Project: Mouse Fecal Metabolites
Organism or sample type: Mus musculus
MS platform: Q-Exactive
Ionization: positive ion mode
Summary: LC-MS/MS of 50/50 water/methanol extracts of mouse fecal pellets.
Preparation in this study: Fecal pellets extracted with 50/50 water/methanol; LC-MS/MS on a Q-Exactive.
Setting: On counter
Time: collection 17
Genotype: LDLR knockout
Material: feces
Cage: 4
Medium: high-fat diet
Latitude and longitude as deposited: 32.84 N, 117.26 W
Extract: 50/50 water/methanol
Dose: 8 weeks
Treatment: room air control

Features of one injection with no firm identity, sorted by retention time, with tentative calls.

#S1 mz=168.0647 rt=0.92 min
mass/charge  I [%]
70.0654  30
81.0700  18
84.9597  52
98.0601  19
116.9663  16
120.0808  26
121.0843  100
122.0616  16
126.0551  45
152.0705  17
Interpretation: C8H10NO3+; most likely C8H9NO3 as [M+H]+. No structure assigned.

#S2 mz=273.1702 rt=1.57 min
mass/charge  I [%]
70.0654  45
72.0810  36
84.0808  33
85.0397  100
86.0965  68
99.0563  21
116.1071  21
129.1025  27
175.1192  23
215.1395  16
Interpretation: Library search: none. Ranked ion formulas (unconfirmed): C15H21N4O+, score 0.27. Fragments with one fitting formula: 99.0563 C4H7N2O+, 86.0965 C5H12N+, 85.0397 C3H5N2O+, 84.0808 C5H10N+, 72.0810 C4H10N+, 70.0654 C4H8N+. Possible markers: 86.0965 (leucine or isoleucine immonium), 84.0808 (lysine or pipecolate immonium), 70.0654 (proline immonium).

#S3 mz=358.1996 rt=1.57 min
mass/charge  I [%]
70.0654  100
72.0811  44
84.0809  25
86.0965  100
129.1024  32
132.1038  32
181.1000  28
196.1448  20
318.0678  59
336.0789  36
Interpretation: Best ion formula, uncertain: C16H28N3O6+. This scan alone may not settle the call.
Peak formulas, by exact mass: m/z 70.0654 C4H8N+ | m/z 72.0811 C4H10N+ | m/z 84.0809 C5H10N+ | m/z 86.0965 C5H12N+ | m/z 129.1024 C6H13N2O+ | m/z 181.1000 C14H13+ (loss of C2H15N3O6) | m/z 196.1448 C10H18N3O+ (loss of C6H10O5)

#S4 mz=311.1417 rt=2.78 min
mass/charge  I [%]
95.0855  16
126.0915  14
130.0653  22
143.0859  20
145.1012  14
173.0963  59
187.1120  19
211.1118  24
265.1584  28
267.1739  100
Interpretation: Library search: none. Formula: undetermined. Fragments with one fitting formula: 145.1012 C11H13+, 143.0859 C11H11+, 130.0653 C9H8N+, 95.0855 C7H11+. Possible markers: 130.0653 (indole methylene).

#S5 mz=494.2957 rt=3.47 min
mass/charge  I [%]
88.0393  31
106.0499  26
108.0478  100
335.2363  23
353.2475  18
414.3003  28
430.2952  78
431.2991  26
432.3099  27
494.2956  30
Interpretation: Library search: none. Ranked ion formulas (unconfirmed): C27H44NO5S+, score 0.25. Fragments with one fitting formula: 106.0499 C3H8NO3+, 88.0393 C3H6NO2+.

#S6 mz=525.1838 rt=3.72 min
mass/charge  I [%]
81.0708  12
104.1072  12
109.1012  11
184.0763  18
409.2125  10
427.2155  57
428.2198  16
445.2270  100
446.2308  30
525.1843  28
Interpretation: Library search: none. Formula: undetermined. Precursor loses SO3 to 445.2270. Fragments with one fitting formula: 109.1012 C8H13+, 104.1072 C5H14NO+, 81.0708 C6H9+.

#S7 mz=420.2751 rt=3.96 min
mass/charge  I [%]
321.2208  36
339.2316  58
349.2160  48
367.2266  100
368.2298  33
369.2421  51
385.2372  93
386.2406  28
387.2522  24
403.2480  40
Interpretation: [M+NH4]+ of C24H34O5; probably Dehydrocholic acid, CC(CCC(=O)O)C1CCC2C3C(=O)CC4CC(=O)CCC4(C)C3CC(=O)C12C or a near isomer.
Chance of each structure for C24H34O5 [M+NH4]+: Dehydrocholic acid, CC(CCC(=O)O)C1CCC2C3C(=O)CC4CC(=O)CCC4(C)C3CC(=O)C12C 0.36 | CC(CCC(=O)O)C1CCC2C3CC(=O)C4CC(=O)CCC4(C)C3CC(=O)C12C 0.17 | 3,12,15-Trioxo-5beta-cholan-24-oic Acid, CC(CCC(=O)O)C1CC(=O)C2C3CCC4CC(=O)CCC4(C)C3CC(=O)C12C 0.08 | CC12C(=O)CC3C(C(=O)CC4(C)CC(=O)CCC34C)C1CCC2CCCC(=O)O 0.04 | not listed 0.35
Peak formulas, by exact mass: m/z 321.2208 C23H29O+ (loss of CH9NO4) | m/z 339.2316 C23H31O2+ (loss of CH7NO3) | m/z 349.2160 C24H29O2+ (loss of H9NO3) | m/z 367.2266 C24H31O3+ (loss of 2 H2O + NH3) | m/z 385.2372 C24H33O4+ (loss of H2O + NH3) | m/z 403.2480 C24H35O5+ (loss of NH3)

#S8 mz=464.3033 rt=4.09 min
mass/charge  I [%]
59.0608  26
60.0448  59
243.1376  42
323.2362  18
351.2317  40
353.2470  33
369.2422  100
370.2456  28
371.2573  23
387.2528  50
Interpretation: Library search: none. Formula: undetermined. Fragments with one fitting formula: 60.0448 C2H6NO+, 59.0608 C2H7N2+.
